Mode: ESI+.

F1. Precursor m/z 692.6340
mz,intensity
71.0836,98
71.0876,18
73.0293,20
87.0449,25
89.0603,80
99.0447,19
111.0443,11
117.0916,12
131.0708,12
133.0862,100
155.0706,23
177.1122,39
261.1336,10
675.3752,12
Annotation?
Tentative composition C47H82NO2+. This scan alone may not settle the call. Some main peaks are unassigned, so the spectrum may be mixed. RT = 1.1 min Collision energy 20.

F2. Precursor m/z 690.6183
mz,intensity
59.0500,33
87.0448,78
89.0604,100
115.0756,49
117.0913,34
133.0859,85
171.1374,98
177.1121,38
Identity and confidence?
Tentative composition C47H80NO2+. RT = 1.1 min Collision energy 20.
Structure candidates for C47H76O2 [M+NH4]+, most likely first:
CCC=CCC=CCC=CCC=CCCCCCC(=O)OC1CCC2(C)C(=CCC3C2CCC2(C)C(C(C)CCC(C)C(C)C)CCC32)C1 18%
SE 29:1/18:4, CCC=CCC=CCC=CCC=CCCCCC(=O)OC1CCC2(C)C(=CCC3C2CCC2(C)C(C(C)CCC(CC)C(C)C)CCC32)C1 8%
not listed 74%

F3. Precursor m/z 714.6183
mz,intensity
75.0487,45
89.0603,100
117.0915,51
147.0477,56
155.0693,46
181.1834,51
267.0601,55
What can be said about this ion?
Tentative composition C47H81NNaO2+. This ion alone may not settle the call. RT = 1.1 min Collision energy 20.

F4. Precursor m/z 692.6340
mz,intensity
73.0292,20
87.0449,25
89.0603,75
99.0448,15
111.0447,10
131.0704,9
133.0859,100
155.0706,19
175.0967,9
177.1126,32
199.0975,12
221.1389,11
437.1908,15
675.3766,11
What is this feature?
Tentative composition C47H82NO2+. This scan alone may not settle the call. Some main peaks are unassigned, so the spectrum may be mixed. RT = 1.1 min Collision energy 20.

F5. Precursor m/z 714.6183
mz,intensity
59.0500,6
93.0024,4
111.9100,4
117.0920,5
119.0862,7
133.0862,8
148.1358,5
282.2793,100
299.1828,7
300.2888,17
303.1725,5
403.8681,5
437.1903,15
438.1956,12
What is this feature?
Tentative composition C47H81NNaO2+. This ion alone may not settle the call. RT = 1.1 min Collision energy 20.

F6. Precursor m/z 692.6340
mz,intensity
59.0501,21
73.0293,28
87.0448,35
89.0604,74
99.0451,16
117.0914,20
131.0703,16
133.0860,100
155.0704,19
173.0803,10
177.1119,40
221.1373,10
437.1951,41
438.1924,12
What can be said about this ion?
Tentative composition C47H82NO2+. This scan alone may not settle the call. Some main peaks are unassigned, so the spectrum may be mixed. RT = 1.1 min Collision energy 20.

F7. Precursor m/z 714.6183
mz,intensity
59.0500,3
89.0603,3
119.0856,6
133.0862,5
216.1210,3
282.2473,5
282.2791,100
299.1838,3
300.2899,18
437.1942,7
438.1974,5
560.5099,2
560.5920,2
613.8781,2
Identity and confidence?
Tentative composition C47H81NNaO2+. This ion alone may not settle the call. RT = 1.2 min Collision energy 20.

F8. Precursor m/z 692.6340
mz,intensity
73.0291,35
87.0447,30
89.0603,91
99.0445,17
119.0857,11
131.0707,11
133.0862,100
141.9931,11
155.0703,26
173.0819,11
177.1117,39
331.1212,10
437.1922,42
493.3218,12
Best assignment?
Tentative composition C47H82NO2+. This scan alone may not settle the call. Some main peaks are unassigned, so the spectrum may be mixed. RT = 1.2 min Collision energy 20.

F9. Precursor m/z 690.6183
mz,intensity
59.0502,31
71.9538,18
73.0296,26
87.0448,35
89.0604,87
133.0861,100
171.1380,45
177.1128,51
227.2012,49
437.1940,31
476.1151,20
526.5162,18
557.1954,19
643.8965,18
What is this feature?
Fragments: 227.2012 C14H27O2+, 171.1380 C10H19O2+, 87.0448 C4H7O2+, 59.0502 C3H7O+. Tentative composition C47H80NO2+. Some main peaks are unassigned, so the spectrum may be mixed. RT = 1.2 min Collision energy 20.

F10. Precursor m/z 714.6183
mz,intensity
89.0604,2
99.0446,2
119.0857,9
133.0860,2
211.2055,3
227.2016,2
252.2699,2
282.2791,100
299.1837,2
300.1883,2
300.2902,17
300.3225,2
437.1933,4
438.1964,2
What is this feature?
Tentative composition C49H80NO2+. This scan alone may not settle the call. RT = 1.2 min Collision energy 20.

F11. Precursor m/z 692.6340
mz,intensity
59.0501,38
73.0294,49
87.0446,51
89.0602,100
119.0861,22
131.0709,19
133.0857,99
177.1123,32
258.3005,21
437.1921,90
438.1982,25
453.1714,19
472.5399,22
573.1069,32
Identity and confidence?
Tentative composition C47H82NO2+. This scan alone may not settle the call. Some main peaks are unassigned, so the spectrum may be mixed. RT = 1.2 min Collision energy 20.

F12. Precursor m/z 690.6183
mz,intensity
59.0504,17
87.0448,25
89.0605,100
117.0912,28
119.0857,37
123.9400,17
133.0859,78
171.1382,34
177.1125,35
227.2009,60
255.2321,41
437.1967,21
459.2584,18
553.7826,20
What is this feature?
Tentative composition C47H80NO2+. RT = 1.2 min Collision energy 20.

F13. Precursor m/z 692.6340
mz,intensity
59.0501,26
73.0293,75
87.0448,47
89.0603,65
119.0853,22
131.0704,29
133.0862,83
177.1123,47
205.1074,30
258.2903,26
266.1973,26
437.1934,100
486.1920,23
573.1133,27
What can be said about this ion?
Tentative composition C47H82NO2+. This scan alone may not settle the call. Some main peaks are unassigned, so the spectrum may be mixed. RT = 1.2 min Collision energy 20.

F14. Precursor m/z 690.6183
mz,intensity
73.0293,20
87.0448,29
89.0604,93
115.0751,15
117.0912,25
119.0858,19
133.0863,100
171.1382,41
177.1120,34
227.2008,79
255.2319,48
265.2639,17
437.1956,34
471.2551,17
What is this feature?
Tentative composition C47H80NO2+. RT = 1.2 min Collision energy 20.

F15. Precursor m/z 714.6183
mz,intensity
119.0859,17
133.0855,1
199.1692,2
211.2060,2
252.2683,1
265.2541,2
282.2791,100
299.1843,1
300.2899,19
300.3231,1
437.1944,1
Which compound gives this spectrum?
Tentative composition C49H80NO2+. This scan alone may not settle the call. RT = 1.2 min Collision energy 20.

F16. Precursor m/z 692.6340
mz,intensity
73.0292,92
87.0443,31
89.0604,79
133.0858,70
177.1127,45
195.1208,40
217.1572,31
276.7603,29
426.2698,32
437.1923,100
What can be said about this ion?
Tentative composition C47H82NO2+. This scan alone may not settle the call. Some main peaks are unassigned, so the spectrum may be mixed. RT = 1.3 min Collision energy 20.

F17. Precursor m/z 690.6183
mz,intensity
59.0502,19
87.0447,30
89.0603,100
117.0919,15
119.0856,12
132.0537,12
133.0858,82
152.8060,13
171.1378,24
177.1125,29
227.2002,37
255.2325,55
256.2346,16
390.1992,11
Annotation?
Tentative composition C47H80NO2+. RT = 1.3 min Collision energy 20.

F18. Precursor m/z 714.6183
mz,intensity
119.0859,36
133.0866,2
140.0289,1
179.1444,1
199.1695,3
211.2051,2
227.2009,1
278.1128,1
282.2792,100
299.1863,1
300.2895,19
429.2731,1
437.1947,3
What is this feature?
Tentative composition C49H80NO2+. This scan alone may not settle the call. RT = 1.3 min Collision energy 20.

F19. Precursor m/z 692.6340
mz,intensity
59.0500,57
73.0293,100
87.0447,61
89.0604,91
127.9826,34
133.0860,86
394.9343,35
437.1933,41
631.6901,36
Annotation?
Tentative composition C47H82NO2+. This scan alone may not settle the call. RT = 1.3 min Collision energy 20.

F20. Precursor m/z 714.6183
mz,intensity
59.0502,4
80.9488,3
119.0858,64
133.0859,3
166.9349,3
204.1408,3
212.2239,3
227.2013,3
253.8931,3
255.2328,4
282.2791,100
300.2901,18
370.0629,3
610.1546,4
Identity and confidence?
Tentative composition C49H80NO2+. This scan alone may not settle the call. RT = 1.3 min Collision energy 20.

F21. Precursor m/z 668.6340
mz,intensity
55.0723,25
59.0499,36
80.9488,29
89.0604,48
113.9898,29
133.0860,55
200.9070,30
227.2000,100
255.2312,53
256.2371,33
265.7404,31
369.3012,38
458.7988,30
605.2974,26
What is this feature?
Assigned ions: 255.2312 C16H31O2+, 227.2000 C14H27O2+, 59.0499 C3H7O+. Tentative composition C45H82NO2+. RT = 1.3 min Collision energy 20.

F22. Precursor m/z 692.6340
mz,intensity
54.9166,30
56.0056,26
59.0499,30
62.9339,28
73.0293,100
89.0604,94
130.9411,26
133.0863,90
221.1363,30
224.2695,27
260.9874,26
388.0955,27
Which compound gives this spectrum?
Tentative composition C47H82NO2+. This scan alone may not settle the call. Some main peaks are unassigned, so the spectrum may be mixed. RT = 1.3 min Collision energy 20.

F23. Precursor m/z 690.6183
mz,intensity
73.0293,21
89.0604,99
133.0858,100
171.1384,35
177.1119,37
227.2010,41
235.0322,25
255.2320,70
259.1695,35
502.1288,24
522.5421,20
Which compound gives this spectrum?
Assigned ions: 259.1695 C17H23O2+, 255.2320 C16H31O2+, 227.2010 C14H27O2+, 171.1384 C10H19O2+. Tentative composition C47H80NO2+. RT = 1.3 min Collision energy 20.

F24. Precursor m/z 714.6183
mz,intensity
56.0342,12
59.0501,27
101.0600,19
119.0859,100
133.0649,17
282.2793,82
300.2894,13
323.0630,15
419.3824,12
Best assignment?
Tentative composition C49H80NO2+. RT = 1.3 min Collision energy 20.

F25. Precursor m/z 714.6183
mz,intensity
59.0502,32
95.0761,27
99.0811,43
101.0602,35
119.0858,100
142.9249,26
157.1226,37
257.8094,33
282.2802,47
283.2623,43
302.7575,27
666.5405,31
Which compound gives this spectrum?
Tentative composition C49H80NO2+. This scan alone may not settle the call. RT = 1.4 min Collision energy 20.

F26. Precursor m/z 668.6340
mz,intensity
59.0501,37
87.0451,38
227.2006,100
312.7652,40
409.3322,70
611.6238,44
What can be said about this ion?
A weak lead: CE 18:1, C45H78O2, [M+NH4]+. RT = 1.4 min Collision energy 20.

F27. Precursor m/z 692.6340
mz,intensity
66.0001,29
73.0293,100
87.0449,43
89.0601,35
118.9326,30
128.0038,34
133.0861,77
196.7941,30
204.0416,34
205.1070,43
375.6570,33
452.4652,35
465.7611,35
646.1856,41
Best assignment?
Tentative composition C47H82NO2+. This scan alone may not settle the call. Some main peaks are unassigned, so the spectrum may be mixed. RT = 1.4 min Collision energy 20.

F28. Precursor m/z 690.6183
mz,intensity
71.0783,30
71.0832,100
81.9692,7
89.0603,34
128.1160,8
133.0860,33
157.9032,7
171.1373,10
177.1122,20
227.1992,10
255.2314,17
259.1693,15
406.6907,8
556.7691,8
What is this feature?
Tentative composition C47H80NO2+. This scan alone may not settle the call. Some main peaks are unassigned, so the spectrum may be mixed. RT = 1.4 min Collision energy 20.

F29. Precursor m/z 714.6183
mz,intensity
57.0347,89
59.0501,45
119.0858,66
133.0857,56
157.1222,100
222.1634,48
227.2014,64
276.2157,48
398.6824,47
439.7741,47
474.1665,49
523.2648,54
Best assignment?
A weak lead: CE 22:6, C49H76O2, [M+NH4]+. This scan alone may not settle the call. RT = 1.4 min Collision energy 20.

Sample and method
Sample origin: Homo sapiens
Acquired on: Thermo Q Exactive Plus Orbitrap
Sample metadata: material: adipose tissue; clinical group: obese; depot location: Subcutaneous
Project: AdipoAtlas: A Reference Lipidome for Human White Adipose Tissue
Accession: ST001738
